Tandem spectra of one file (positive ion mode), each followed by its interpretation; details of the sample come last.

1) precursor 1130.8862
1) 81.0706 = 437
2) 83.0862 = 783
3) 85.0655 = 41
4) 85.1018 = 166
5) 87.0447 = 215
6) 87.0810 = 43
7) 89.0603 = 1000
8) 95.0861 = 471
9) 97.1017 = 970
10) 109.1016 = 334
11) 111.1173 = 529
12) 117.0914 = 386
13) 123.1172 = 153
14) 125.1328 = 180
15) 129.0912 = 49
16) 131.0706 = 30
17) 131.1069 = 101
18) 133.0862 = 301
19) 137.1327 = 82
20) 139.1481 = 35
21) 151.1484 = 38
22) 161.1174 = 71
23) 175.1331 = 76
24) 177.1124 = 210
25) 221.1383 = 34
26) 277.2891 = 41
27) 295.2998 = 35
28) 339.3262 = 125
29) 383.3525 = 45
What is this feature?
By mass alone: 161.1174 C8H17O3+, 137.1327 C10H17+, 133.0862 C6H13O3+, 131.1069 C7H15O2+, 125.1328 C9H17+, 123.1172 C9H15+, 117.0914 C6H13O2+, 111.1173 C8H15+, 109.1016 C8H13+, 97.1017 C7H13+, 95.0861 C7H11+, 89.0603 C4H9O2+, 87.0447 C4H7O2+, 85.1018 C6H13+, 83.0862 C6H11+, 81.0706 C6H9+. Often a marker: 133.0862 (polyethylene glycol unit), 89.0603 (polyethylene glycol unit); isomers are possible. Elutes at 745 s.

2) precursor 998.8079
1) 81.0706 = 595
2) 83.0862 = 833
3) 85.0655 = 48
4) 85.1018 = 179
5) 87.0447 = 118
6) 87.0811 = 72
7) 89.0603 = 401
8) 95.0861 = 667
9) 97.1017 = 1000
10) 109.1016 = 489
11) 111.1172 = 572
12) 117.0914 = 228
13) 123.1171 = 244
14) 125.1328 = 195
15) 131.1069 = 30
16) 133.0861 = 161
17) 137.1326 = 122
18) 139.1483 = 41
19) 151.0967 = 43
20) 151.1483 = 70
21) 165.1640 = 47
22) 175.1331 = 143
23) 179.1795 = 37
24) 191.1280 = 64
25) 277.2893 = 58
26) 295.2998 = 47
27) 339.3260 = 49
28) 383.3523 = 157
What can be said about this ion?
By mass alone: 151.1483 C11H19+, 137.1326 C10H17+, 133.0861 C6H13O3+, 125.1328 C9H17+, 123.1171 C9H15+, 117.0914 C6H13O2+, 111.1172 C8H15+, 109.1016 C8H13+, 97.1017 C7H13+, 95.0861 C7H11+, 89.0603 C4H9O2+, 87.0811 C5H11O+, 87.0447 C4H7O2+, 85.1018 C6H13+, 83.0862 C6H11+, 81.0706 C6H9+. Often a marker: 133.0861 (polyethylene glycol unit), 89.0603 (polyethylene glycol unit); isomers are possible. Elutes at 762 s.

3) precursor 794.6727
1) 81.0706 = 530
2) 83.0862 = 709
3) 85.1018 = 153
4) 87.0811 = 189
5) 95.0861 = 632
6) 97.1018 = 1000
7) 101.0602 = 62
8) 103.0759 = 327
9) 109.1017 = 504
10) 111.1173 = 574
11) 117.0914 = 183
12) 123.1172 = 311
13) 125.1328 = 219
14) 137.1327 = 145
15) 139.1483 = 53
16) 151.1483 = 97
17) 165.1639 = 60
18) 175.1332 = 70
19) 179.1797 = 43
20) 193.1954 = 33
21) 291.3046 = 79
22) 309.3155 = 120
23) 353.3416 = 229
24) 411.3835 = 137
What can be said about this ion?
By mass alone: 165.1639 C12H21+, 151.1483 C11H19+, 139.1483 C10H19+, 137.1327 C10H17+, 125.1328 C9H17+, 123.1172 C9H15+, 117.0914 C6H13O2+, 111.1173 C8H15+, 109.1017 C8H13+, 103.0759 C5H11O2+, 101.0602 C5H9O2+, 97.1018 C7H13+, 95.0861 C7H11+, 87.0811 C5H11O+, 85.1018 C6H13+, 83.0862 C6H11+, 81.0706 C6H9+. Elutes at 748 s.

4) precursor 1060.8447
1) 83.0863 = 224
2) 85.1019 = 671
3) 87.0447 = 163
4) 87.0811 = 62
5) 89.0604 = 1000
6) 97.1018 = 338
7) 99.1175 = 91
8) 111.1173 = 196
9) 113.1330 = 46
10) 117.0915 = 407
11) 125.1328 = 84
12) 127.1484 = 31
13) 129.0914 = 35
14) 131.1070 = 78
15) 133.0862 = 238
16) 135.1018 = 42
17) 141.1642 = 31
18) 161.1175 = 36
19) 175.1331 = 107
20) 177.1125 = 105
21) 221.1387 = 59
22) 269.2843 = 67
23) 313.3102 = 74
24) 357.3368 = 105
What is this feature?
C56H118NO16+; most likely C56H114O16 as [M+NH4]+. No structure assigned. Elutes at 754 s.
Peak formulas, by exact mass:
  357.3368 = C22H45O3+
  313.3102 = C20H41O2+
  269.2843 = C18H37O+
  175.1331 = C9H19O3+
  135.1018 = C6H15O3+
  131.1070 = C7H15O2+
  125.1328 = C9H17+
  117.0915 = C6H13O2+
  113.1330 = C8H17+
  111.1173 = C8H15+
  99.1175 = C7H15+
  97.1018 = C7H13+
  87.0811 = C5H11O+
  87.0447 = C4H7O2+
  85.1019 = C6H13+
  83.0863 = C6H11+

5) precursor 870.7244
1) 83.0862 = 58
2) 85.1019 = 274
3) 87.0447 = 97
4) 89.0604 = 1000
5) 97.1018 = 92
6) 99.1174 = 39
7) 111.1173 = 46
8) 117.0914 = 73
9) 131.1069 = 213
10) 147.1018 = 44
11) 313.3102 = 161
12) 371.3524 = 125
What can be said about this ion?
Tentative composition C47H100NO12+. Elutes at 749 s.
Peak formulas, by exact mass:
  371.3524 = C23H47O3+
  313.3102 = C20H41O2+
  147.1018 = C7H15O3+
  131.1069 = C7H15O2+
  117.0914 = C6H13O2+
  111.1173 = C8H15+
  97.1018 = C7H13+
  87.0447 = C4H7O2+
  85.1019 = C6H13+
  83.0862 = C6H11+

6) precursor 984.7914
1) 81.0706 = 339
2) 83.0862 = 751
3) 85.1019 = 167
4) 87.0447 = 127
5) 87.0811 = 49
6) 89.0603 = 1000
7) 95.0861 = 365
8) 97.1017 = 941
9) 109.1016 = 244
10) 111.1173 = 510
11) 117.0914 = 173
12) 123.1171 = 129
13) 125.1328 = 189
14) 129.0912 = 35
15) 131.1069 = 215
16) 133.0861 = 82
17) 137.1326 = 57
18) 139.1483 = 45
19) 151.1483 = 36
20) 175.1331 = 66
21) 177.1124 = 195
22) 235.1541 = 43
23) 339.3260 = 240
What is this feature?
Tentative composition C53H110NO14+. This ion alone may not settle the call. Elutes at 742 s.
Peak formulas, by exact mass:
  339.3260 = C22H43O2+
  235.1541 = C11H23O5+
  175.1331 = C9H19O3+
  139.1483 = C10H19+
  137.1326 = C10H17+
  131.1069 = C7H15O2+
  125.1328 = C9H17+
  123.1171 = C9H15+
  117.0914 = C6H13O2+
  111.1173 = C8H15+
  109.1016 = C8H13+
  97.1017 = C7H13+
  95.0861 = C7H11+
  87.0811 = C5H11O+
  87.0447 = C4H7O2+
  85.1019 = C6H13+
  83.0862 = C6H11+
  81.0706 = C6H9+

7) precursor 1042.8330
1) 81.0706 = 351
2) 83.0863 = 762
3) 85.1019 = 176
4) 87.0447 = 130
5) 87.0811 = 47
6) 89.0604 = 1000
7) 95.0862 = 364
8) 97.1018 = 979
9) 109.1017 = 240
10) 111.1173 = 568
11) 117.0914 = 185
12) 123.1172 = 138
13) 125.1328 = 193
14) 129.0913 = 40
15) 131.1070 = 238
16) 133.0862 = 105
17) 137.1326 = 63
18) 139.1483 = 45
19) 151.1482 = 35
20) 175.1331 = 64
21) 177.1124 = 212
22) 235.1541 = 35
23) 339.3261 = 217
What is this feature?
Tentative composition C56H116NO15+. This ion alone may not settle the call. Elutes at 764 s.
Peak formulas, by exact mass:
  339.3261 = C22H43O2+
  175.1331 = C9H19O3+
  139.1483 = C10H19+
  137.1326 = C10H17+
  131.1070 = C7H15O2+
  125.1328 = C9H17+
  123.1172 = C9H15+
  117.0914 = C6H13O2+
  111.1173 = C8H15+
  109.1017 = C8H13+
  97.1018 = C7H13+
  95.0862 = C7H11+
  87.0811 = C5H11O+
  87.0447 = C4H7O2+
  85.1019 = C6H13+
  83.0863 = C6H11+
  81.0706 = C6H9+

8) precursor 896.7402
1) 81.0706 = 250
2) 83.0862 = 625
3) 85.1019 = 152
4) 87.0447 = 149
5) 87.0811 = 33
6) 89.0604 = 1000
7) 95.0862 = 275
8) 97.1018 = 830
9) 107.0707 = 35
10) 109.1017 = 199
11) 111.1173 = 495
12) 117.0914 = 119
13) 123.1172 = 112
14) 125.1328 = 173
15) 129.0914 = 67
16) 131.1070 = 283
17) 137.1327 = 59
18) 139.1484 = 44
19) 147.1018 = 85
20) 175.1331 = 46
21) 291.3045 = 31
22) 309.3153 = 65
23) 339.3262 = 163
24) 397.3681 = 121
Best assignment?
Tentative composition C49H102NO12+. Elutes at 761 s.
Peak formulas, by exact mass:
  397.3681 = C25H49O3+
  339.3262 = C22H43O2+
  309.3153 = C21H41O+
  175.1331 = C9H19O3+
  147.1018 = C7H15O3+
  139.1484 = C10H19+
  137.1327 = C10H17+
  131.1070 = C7H15O2+
  129.0914 = C7H13O2+
  125.1328 = C9H17+
  123.1172 = C9H15+
  117.0914 = C6H13O2+
  111.1173 = C8H15+
  109.1017 = C8H13+
  97.1018 = C7H13+
  95.0862 = C7H11+
  87.0447 = C4H7O2+
  85.1019 = C6H13+
  83.0862 = C6H11+
  81.0706 = C6H9+
Structure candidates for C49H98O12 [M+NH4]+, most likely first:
  CCCCCCCCC=CCCCCCCCCOCC(C)OCC(C)OCC(C)OCC(C)OCC(C)OCC(C)OCC(C)OCC(C)OCC(C)OCCOCCO (in silico) 0.10
  other 0.90

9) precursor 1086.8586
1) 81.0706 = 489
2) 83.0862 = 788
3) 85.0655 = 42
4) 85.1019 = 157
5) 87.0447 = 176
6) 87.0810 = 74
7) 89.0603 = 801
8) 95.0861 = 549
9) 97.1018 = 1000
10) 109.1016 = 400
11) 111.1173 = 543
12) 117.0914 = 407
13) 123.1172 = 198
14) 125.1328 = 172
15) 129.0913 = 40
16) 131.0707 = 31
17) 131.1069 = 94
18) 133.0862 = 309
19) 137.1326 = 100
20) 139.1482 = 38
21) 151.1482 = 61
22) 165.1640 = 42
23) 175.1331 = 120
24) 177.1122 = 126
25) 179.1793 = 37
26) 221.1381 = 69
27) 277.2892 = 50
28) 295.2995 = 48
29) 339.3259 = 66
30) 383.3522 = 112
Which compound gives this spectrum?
Tentative composition C58H120NO16+. This ion alone may not settle the call. Elutes at 757 s.
Peak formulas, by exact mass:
  383.3522 = C24H47O3+
  339.3259 = C22H43O2+
  295.2995 = C20H39O+
  277.2892 = C20H37+
  175.1331 = C9H19O3+
  165.1640 = C12H21+
  151.1482 = C11H19+
  137.1326 = C10H17+
  131.1069 = C7H15O2+
  125.1328 = C9H17+
  123.1172 = C9H15+
  117.0914 = C6H13O2+
  111.1173 = C8H15+
  109.1016 = C8H13+
  97.1018 = C7H13+
  95.0861 = C7H11+
  87.0810 = C5H11O+
  87.0447 = C4H7O2+
  85.1019 = C6H13+
  85.0655 = C5H9O+
  83.0862 = C6H11+
  81.0706 = C6H9+

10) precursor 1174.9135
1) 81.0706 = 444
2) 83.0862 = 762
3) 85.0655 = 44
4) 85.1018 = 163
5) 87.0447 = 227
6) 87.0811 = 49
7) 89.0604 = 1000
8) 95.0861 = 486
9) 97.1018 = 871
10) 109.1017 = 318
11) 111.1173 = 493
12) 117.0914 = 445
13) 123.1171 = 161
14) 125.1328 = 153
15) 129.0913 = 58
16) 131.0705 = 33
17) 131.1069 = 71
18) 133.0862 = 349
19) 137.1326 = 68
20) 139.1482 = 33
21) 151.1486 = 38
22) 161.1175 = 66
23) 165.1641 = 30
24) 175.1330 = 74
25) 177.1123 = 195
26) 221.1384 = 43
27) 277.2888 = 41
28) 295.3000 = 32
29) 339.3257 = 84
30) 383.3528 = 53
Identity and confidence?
By mass alone: 161.1175 C8H17O3+, 137.1326 C10H17+, 133.0862 C6H13O3+, 131.1069 C7H15O2+, 129.0913 C7H13O2+, 125.1328 C9H17+, 123.1171 C9H15+, 117.0914 C6H13O2+, 111.1173 C8H15+, 109.1017 C8H13+, 97.1018 C7H13+, 95.0861 C7H11+, 89.0604 C4H9O2+, 87.0447 C4H7O2+, 85.1018 C6H13+, 83.0862 C6H11+, 81.0706 C6H9+. Often a marker: 133.0862 (polyethylene glycol unit), 89.0604 (polyethylene glycol unit); isomers are possible. Elutes at 742 s.

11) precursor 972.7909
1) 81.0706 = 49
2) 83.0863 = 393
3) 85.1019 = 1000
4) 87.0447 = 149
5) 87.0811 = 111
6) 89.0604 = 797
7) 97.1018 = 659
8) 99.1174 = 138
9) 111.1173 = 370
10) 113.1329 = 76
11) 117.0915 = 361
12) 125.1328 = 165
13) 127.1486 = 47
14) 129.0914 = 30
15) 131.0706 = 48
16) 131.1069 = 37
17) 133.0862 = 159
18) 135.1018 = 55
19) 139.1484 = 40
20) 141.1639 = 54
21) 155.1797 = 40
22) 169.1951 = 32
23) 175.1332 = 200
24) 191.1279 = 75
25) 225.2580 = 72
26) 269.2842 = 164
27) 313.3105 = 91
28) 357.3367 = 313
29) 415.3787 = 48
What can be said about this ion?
By mass alone: 141.1639 C10H21+, 135.1018 C6H15O3+, 133.0862 C6H13O3+, 125.1328 C9H17+, 117.0915 C6H13O2+, 113.1329 C8H17+, 111.1173 C8H15+, 99.1174 C7H15+, 97.1018 C7H13+, 89.0604 C4H9O2+, 87.0811 C5H11O+, 87.0447 C4H7O2+, 85.1019 C6H13+, 83.0863 C6H11+. Often a marker: 133.0862 (polyethylene glycol unit), 89.0604 (polyethylene glycol unit); isomers are possible. Elutes at 759 s.

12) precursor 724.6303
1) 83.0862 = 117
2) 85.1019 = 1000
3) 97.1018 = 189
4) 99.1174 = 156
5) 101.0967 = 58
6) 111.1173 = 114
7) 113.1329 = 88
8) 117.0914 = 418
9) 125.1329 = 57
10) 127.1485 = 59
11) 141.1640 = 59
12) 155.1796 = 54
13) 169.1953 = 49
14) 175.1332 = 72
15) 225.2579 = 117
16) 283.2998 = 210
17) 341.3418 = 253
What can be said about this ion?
C40H86NO9+; most likely C40H82O9 as [M+NH4]+. No structure assigned. Elutes at 763 s.
Peak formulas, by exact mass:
  341.3418 = C22H45O2+
  283.2998 = C19H39O+
  225.2579 = C16H33+
  175.1332 = C9H19O3+
  169.1953 = C12H25+
  155.1796 = C11H23+
  141.1640 = C10H21+
  127.1485 = C9H19+
  125.1329 = C9H17+
  117.0914 = C6H13O2+
  113.1329 = C8H17+
  111.1173 = C8H15+
  101.0967 = C6H13O+
  99.1174 = C7H15+
  97.1018 = C7H13+
  85.1019 = C6H13+
  83.0862 = C6H11+
Structure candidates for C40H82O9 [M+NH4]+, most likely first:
  CCCCCCCCCCCCCCCCOCC(C)OCC(C)OCC(C)OCC(C)OCC(C)OCC(C)OCC(C)OCC(C)O (in silico) 0.22
  other 0.78

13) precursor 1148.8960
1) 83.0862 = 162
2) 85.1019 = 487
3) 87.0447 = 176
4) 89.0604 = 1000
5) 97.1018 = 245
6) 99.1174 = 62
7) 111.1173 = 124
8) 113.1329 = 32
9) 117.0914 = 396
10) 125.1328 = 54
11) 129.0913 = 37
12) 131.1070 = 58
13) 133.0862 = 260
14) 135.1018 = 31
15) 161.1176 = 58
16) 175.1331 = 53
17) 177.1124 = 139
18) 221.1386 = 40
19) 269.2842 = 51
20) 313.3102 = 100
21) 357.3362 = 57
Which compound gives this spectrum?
By mass alone: 161.1176 C8H17O3+, 133.0862 C6H13O3+, 131.1070 C7H15O2+, 125.1328 C9H17+, 117.0914 C6H13O2+, 111.1173 C8H15+, 99.1174 C7H15+, 97.1018 C7H13+, 89.0604 C4H9O2+, 87.0447 C4H7O2+, 85.1019 C6H13+, 83.0862 C6H11+. Often a marker: 133.0862 (polyethylene glycol unit), 89.0604 (polyethylene glycol unit); isomers are possible. Elutes at 741 s.

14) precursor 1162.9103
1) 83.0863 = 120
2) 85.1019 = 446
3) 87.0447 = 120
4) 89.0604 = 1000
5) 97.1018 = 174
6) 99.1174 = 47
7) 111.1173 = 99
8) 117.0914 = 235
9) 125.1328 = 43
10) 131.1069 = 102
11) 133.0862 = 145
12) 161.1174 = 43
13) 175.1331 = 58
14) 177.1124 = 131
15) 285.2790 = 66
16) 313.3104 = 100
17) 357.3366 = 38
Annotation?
By mass alone: 133.0862 C6H13O3+, 131.1069 C7H15O2+, 117.0914 C6H13O2+, 111.1173 C8H15+, 97.1018 C7H13+, 89.0604 C4H9O2+, 87.0447 C4H7O2+, 85.1019 C6H13+, 83.0863 C6H11+. Often a marker: 89.0604 (polyethylene glycol unit); isomers are possible. Elutes at 761 s.

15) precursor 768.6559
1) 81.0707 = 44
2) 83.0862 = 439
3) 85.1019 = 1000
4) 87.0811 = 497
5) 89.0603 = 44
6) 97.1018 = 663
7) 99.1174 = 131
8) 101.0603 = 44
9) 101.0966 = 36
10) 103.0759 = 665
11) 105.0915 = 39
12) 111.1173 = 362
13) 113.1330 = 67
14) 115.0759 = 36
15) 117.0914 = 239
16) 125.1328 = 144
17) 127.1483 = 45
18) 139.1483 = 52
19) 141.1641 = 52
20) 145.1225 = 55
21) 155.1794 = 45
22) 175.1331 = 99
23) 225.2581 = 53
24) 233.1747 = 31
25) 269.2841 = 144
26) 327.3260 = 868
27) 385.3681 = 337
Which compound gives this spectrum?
C42H90NO10+; most likely C42H86O10 as [M+NH4]+. No structure assigned. Elutes at 744 s.
Peak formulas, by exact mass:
  385.3681 = C24H49O3+
  327.3260 = C21H43O2+
  269.2841 = C18H37O+
  225.2581 = C16H33+
  175.1331 = C9H19O3+
  155.1794 = C11H23+
  145.1225 = C8H17O2+
  141.1641 = C10H21+
  139.1483 = C10H19+
  127.1483 = C9H19+
  125.1328 = C9H17+
  117.0914 = C6H13O2+
  113.1330 = C8H17+
  111.1173 = C8H15+
  103.0759 = C5H11O2+
  101.0603 = C5H9O2+
  99.1174 = C7H15+
  97.1018 = C7H13+
  87.0811 = C5H11O+
  85.1019 = C6H13+
  83.0862 = C6H11+
  81.0707 = C6H9+
Structure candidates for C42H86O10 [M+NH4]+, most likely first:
  CCCCCCCCCCCCCCCCOCCOCC(C)OCC(C)OCC(C)OCC(C)OCC(C)OCC(C)OCC(C)OCC(C)O (in silico) 0.13
  other 0.87

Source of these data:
Organism or sample type: Mus musculus
Acquired on: Q Exactive
Study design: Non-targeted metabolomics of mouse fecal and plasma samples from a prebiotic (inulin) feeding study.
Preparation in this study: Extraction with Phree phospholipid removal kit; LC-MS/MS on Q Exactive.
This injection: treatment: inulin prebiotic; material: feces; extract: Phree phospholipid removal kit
Dataset: Plasma and Fecal Samples
